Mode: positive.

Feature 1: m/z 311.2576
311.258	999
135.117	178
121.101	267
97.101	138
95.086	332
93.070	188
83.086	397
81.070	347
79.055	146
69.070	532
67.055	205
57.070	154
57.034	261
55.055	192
Peaks explained: 95.086 C7H11+, 83.086 C6H11+, 81.070 C6H9+, 69.070 C5H9+. A weak lead: MG 16:1, C19H36O4, [M+H-H2O]+. Retention time: 5.7 min.

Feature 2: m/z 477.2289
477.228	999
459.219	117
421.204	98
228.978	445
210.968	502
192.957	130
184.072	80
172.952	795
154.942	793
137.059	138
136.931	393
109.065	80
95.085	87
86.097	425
Losses from the precursor: H2O to 459.219. By mass alone: 109.065 C7H9O+, 95.085 C7H11+, 86.097 C5H12N+. Formula: undetermined. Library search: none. Retention time: 6.8 min.

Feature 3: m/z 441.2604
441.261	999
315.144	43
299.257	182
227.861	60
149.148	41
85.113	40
Best ion formula, uncertain: C25H38NaO5+. A better scan would help confirm this. Retention time: 5.9 min.

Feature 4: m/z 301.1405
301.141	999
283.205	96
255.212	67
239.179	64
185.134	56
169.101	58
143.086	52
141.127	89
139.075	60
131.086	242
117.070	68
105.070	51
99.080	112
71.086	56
Best ion formula, uncertain: C16H22NaO4+. A better scan would help confirm this. Retention time: 6.8 min.

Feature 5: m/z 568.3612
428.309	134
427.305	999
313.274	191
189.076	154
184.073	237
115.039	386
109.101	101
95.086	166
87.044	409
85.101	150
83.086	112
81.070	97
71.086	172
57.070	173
A weak lead: PC 19:0;O, C27H54NO9P, [M+H]+. This ion alone may not settle the call. Retention time: 6.4 min.

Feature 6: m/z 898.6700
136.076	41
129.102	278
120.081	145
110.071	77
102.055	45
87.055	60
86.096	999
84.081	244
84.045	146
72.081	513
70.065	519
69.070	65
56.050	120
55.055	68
By mass alone: 129.102 C6H13N2O+, 120.081 C8H10N+, 86.096 C5H12N+, 84.081 C5H10N+, 84.045 C4H6NO+, 72.081 C4H10N+, 70.065 C4H8N+, 56.050 C3H6N+. Formula: undetermined. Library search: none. Retention time: 5.6 min.

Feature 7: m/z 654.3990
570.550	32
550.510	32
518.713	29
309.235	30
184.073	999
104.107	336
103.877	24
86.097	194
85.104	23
By mass alone: 104.107 C5H14NO+, 86.097 C5H12N+. Formula candidates: C38H56NO8+ 0.35. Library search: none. Retention time: 6.2 min.

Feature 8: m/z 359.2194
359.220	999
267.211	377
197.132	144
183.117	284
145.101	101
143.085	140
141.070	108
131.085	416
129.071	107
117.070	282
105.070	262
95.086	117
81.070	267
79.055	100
Best ion formula, uncertain: C20H32NaO4+. A better scan would help confirm this. Retention time: 6.0 min.

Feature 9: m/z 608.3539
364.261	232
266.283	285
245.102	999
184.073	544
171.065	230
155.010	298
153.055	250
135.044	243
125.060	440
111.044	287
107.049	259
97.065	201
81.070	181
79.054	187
Best ion formula, uncertain: C27H56NNaO10P+. This ion alone may not settle the call. Retention time: 6.6 min.

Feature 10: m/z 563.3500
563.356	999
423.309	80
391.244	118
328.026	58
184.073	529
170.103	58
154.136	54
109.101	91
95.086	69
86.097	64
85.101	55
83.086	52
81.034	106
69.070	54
By mass alone: 170.103 C6H12N5O+, 109.101 C8H13+, 95.086 C7H11+, 86.097 C5H12N+, 85.101 C6H13+, 83.086 C6H11+, 81.034 C5H5O+, 69.070 C5H9+. Formula: undetermined. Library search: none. Retention time: 6.6 min.

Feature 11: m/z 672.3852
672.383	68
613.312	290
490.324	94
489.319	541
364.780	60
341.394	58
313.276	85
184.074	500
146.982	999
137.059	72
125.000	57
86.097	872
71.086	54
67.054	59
Losses from the precursor: C3H9N to 613.312. Peaks explained: 613.312 C29H51NaO10P+, 146.982 C2H5NaO4P+, 86.097 C5H12N+. Probably PC 24:2;O2, C32H60NO10P, as [M+Na]+. Retention time: 6.5 min.

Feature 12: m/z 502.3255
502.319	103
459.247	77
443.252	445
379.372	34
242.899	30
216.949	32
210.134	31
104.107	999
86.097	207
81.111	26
Losses from the precursor: C3H9N to 443.252. Fragment formulas: 443.252 C21H41NaO6P+, 104.107 C5H14NO+, 86.097 C5H12N+. C24H50NNaO6P+; most likely C24H50NO6P as [M+Na]+. No structure assigned. Class: Glycerophospholipids. Retention time: 6.4 min.

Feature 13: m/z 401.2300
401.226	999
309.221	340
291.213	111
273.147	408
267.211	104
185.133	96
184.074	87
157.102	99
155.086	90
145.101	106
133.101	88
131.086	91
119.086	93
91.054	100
By mass alone: 157.102 C12H13+, 155.086 C12H11+, 145.101 C11H13+, 133.101 C10H13+, 131.086 C10H11+, 119.086 C9H11+, 91.054 C7H7+. Formula candidates: C22H32F3O3+ 0.23. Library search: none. Retention time: 6.0 min.

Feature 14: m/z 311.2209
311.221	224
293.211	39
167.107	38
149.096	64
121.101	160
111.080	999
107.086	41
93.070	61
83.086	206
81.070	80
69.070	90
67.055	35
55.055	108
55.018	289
Best ion formula, uncertain: C18H31O4+. A better scan would help confirm this. Retention time: 5.8 min.

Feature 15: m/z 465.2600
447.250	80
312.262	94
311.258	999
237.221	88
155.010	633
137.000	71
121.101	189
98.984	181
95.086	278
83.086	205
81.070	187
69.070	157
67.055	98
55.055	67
Assigned ions: 311.258 C19H35O3+, 155.010 C3H8O5P+, 95.086 C7H11+. A weak lead: LPG 16:1, C22H43O9P, [M+H-H2O]+. Retention time: 6.0 min.

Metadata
Organism: Mus musculus
MS platform: Q Exactive
Study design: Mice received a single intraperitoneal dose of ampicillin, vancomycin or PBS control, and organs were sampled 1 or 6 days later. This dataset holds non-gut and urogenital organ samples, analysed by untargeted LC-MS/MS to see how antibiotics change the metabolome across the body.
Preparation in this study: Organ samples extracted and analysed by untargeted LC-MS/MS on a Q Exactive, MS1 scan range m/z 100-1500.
Material: lung
Sex: female
Project: ABX 3D Mouse Plates 22-28
Tags: 3DMouse
